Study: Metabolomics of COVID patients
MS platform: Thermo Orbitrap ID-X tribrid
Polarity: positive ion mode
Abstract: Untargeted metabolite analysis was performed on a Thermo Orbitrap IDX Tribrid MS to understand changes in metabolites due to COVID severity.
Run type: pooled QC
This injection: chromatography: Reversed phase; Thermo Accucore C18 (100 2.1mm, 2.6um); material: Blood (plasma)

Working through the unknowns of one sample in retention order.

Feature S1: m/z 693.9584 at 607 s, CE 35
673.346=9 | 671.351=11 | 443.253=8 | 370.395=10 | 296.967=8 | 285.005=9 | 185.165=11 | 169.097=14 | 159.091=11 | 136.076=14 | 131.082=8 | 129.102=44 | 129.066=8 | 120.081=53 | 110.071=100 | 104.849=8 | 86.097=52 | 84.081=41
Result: By mass alone: 169.097 C8H13N2O2+, 136.076 C8H10NO+, 131.082 C5H11N2O2+, 129.102 C6H13N2O+, 120.081 C8H10N+, 110.071 C5H8N3+, 86.097 C5H12N+, 84.081 C5H10N+. Often a marker: 120.081 (phenylalanine immonium), 110.071 (histidine immonium), 86.097 (leucine or isoleucine immonium); isomers are possible. Formula: undetermined. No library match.

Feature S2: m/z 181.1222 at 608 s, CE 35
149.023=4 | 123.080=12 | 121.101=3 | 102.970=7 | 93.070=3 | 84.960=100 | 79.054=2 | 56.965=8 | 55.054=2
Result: Best ion formula, uncertain: C11H17O2+. The call may need more than this one scan. Some main peaks are unassigned, so the spectrum may be mixed. The spectrum may be mixed.

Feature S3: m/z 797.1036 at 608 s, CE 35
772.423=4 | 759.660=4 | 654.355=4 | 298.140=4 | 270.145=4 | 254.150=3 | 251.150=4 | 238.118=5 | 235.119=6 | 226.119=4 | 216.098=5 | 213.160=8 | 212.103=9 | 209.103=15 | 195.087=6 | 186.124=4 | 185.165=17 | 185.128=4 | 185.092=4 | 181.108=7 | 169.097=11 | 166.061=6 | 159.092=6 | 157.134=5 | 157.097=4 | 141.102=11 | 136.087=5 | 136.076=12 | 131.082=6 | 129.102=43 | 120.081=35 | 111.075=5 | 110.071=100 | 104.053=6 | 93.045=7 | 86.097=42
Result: By mass alone: 169.097 C8H13N2O2+, 141.102 C7H13N2O+, 136.076 C8H10NO+, 129.102 C6H13N2O+, 120.081 C8H10N+, 110.071 C5H8N3+, 93.045 C5H5N2+, 86.097 C5H12N+. Often a marker: 120.081 (phenylalanine immonium), 110.071 (histidine immonium), 86.097 (leucine or isoleucine immonium); isomers are possible. Formula: undetermined. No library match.

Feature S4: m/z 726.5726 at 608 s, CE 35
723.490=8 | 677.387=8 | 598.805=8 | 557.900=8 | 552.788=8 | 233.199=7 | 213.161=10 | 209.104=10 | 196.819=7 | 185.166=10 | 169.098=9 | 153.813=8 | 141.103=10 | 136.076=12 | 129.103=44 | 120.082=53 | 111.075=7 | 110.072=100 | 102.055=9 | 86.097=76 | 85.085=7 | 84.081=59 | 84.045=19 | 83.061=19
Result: By mass alone: 141.103 C7H13N2O+, 102.055 C4H8NO2+. Formula: undetermined. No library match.

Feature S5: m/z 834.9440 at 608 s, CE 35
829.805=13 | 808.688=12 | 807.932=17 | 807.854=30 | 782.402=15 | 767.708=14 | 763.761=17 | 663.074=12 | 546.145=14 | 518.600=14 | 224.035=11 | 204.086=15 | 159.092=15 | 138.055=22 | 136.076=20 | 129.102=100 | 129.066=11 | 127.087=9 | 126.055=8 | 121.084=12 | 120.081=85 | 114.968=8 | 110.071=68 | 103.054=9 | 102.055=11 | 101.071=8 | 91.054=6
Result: Losses from the precursor: HCN to 807.932. By mass alone: 159.092 C10H11N2+, 138.055 C7H8NO2+, 136.076 C8H10NO+, 129.102 C6H13N2O+, 129.066 C5H9N2O2+, 120.081 C8H10N+, 110.071 C5H8N3+, 102.055 C4H8NO2+. Often a marker: 136.076 (tyrosine immonium), 120.081 (phenylalanine immonium), 110.071 (histidine immonium); isomers are possible. Formula: undetermined. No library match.

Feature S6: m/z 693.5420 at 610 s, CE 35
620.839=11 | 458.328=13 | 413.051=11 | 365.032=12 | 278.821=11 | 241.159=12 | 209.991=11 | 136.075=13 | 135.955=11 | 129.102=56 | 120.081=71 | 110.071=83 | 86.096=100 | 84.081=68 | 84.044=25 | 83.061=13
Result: By mass alone: 136.075 C8H10NO+, 129.102 C6H13N2O+, 120.081 C8H10N+, 110.071 C5H8N3+, 86.096 C5H12N+, 84.081 C5H10N+, 84.044 C4H6NO+, 83.061 C4H7N2+. Often a marker: 120.081 (phenylalanine immonium), 110.071 (histidine immonium), 86.096 (leucine or isoleucine immonium); isomers are possible. Formula: undetermined. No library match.

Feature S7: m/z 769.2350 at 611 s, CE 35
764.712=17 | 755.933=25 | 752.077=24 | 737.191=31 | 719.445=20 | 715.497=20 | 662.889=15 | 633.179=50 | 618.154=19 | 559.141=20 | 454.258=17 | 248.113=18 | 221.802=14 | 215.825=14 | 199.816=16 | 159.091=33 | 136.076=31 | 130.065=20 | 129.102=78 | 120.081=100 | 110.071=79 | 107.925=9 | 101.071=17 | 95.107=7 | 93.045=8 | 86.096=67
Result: By mass alone: 159.091 C10H11N2+, 136.076 C8H10NO+, 130.065 C9H8N+, 129.102 C6H13N2O+, 120.081 C8H10N+, 110.071 C5H8N3+, 101.071 C4H9N2O+, 86.096 C5H12N+. Often a marker: 159.091 (tryptophan immonium), 136.076 (tyrosine immonium), 130.065 (indole methylene); isomers are possible. Formula: undetermined. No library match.

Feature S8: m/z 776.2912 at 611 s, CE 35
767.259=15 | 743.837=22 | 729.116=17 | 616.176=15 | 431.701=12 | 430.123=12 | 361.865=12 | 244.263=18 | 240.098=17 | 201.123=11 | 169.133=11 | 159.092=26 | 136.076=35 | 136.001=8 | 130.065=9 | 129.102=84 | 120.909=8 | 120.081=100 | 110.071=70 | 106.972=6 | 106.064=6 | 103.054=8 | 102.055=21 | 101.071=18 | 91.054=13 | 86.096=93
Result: By mass alone: 159.092 C10H11N2+, 136.076 C8H10NO+, 129.102 C6H13N2O+, 120.081 C8H10N+, 110.071 C5H8N3+, 102.055 C4H8NO2+, 101.071 C4H9N2O+, 86.096 C5H12N+. Often a marker: 159.092 (tryptophan immonium), 136.076 (tyrosine immonium), 120.081 (phenylalanine immonium); isomers are possible. Formula: undetermined. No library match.
